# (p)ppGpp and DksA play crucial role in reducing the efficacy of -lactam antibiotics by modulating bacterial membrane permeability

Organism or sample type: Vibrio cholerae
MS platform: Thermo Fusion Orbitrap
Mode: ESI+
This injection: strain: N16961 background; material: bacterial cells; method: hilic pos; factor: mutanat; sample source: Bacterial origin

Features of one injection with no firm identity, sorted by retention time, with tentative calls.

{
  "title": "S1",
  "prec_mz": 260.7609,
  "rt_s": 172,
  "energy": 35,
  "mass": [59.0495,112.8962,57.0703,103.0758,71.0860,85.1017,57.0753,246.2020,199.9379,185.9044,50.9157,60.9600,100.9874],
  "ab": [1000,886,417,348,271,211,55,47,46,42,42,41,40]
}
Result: Formula: undetermined. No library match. The spectrum may be mixed.

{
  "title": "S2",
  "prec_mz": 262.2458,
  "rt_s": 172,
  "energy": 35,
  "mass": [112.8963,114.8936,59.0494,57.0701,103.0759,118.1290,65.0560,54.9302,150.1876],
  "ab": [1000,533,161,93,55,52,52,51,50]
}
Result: Composition C15H33O3+; not identified further. What was isolated is the M+1 isotope of that ion. The spectrum may be mixed.

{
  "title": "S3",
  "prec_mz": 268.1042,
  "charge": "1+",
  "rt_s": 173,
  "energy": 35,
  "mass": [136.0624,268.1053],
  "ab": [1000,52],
  "annotation": ["C5H6N5+","C10H14N5O4+ (precursor)"]
}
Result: Composition C10H14N5O4+; not identified further. This scan alone may not settle the call. (p = 0.95).
Ranked candidates for C10H13N5O4 [M+H]+: 31% Adenosine, Nc1ncnc2c1ncn2C1OC(CO)C(O)C1O | 6% 2-(hydroxymethyl)-5-(2-imino-1H-purin-9-yl)oxolane-3,4-diol, N=c1nc2c(c[nH]1)ncn2C1OC(CO)C(O)C1O | 63% other

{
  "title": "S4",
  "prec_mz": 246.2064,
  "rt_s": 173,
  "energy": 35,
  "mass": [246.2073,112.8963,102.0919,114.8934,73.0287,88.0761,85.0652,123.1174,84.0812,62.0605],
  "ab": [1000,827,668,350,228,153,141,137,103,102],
  "annotation": ["C13H28NO3+ (precursor)","","C5H12NO+","","C3H5O2+","C4H10NO+","C5H9O+","C9H15+","C5H10N+","C2H8NO+"]
}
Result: Best ion formula, uncertain: C13H28NO3+. (p = 0.68).
Ranked candidates for C13H27NO3 [M+H]+: 43% CC1(C)CC(OCCO)CC(C)(C)N1CCO | 3% 1,3-bis(2-hydroxyethyl)-2,2,6,6-tetramethylpiperidin-4-ol, CC1(C)CC(O)C(CCO)C(C)(C)N1CCO | 54% other

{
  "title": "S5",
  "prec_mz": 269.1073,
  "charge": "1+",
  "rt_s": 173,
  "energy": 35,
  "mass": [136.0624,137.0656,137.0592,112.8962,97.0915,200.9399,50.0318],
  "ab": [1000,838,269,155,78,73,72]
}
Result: Composition C10H14N5O4+; not identified further. What was isolated is the M+1 isotope of that ion. (p = 0.95)

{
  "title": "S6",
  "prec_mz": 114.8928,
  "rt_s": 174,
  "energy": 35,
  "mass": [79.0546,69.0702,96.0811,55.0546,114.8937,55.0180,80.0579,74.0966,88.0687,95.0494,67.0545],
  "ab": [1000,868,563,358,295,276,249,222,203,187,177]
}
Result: Formula: undetermined. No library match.

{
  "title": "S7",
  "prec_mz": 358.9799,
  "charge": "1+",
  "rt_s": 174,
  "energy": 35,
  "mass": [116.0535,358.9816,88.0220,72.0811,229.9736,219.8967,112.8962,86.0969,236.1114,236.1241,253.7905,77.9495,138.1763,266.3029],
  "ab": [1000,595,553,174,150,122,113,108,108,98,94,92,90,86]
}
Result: Formula: undetermined. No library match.

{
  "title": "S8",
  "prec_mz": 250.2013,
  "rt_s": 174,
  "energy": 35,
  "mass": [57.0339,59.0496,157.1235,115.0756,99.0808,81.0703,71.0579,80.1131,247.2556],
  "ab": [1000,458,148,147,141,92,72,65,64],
  "annotation": ["C3H5O+","C3H7O+","C9H17O2+ (loss of C3H11NO2)","C6H11O2+","C6H11O+","C6H9+","","",""]
}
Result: Ion C12H28NO4+, likely [M+NH4]+ of C12H24O4; structure open. Likely class: Organooxygen compounds. (p = 0.80).
Ranked candidates for C12H24O4 [M+NH4]+: 25% C=CCOCC(C)OCC(C)OCC(C)O | 10% 2-[2-(2-prop-2-enoxypropoxy)propoxy]propan-1-ol, C=CCOC(C)COC(C)COC(C)CO | 65% other
